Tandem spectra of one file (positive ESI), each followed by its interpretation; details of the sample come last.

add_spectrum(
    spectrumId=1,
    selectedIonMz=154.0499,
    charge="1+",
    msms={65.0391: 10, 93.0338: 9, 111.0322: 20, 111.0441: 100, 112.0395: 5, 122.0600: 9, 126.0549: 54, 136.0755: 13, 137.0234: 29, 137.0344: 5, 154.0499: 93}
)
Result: Tentatively 3,4-Dihydroxybenzamide, NC(=O)c1ccc(O)c(O)c1 (C7H7NO3, [M+H]+). Confidence 0.67. Retention time: 0.3 min.
Chance of each structure for C7H7NO3 [M+H]+: 67% 3,4-Dihydroxybenzamide, NC(=O)c1ccc(O)c(O)c1; 33% something else
Assigned peaks: 65.0391 C5H5+ (C2H3NO3 lost); 93.0338 C6H5O+ (CH3NO2 lost); 111.0322 C5H5NO2+•; 111.0441 C6H7O2+ (HNCO lost); 112.0395 C5H6NO2+ (C2H2O lost); 126.0549 C6H8NO2+ (CO lost); 137.0234 C7H5O3+ (NH3 lost); 154.0499 C7H8NO3+ (precursor)

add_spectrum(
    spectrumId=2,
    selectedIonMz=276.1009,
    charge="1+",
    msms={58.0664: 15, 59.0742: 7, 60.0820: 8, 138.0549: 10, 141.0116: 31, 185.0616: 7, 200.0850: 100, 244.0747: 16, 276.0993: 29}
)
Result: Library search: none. Ranked ion formulas (unconfirmed): C10H18N3O4S+, score 0.47. Mass differences fit CH4O to 244.0747. By mass alone: 138.0549 C7H8NO2+. Retention time: 0.3 min.

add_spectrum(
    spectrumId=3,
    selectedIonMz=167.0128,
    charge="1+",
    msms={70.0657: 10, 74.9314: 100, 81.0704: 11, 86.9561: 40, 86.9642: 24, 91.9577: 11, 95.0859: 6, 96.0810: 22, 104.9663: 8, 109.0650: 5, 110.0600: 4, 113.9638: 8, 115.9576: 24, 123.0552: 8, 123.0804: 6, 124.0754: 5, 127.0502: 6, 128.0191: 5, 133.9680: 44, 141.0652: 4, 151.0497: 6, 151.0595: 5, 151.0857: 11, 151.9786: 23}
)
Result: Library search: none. No formula scored well. Retention time: 0.3 min.

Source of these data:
MS platform: Q Exactive Plus
Sample: setting: city: Ladera Ranch; method: C18 reverse phase, positive mode, Q Exactive Plus; extract: methanol/dichloromethane/ethyl acetate/acetonitrile 1:1:1:1; material: backyard soil; state: CA
Data set: Universtiy of Oklahoma USA soils 2019
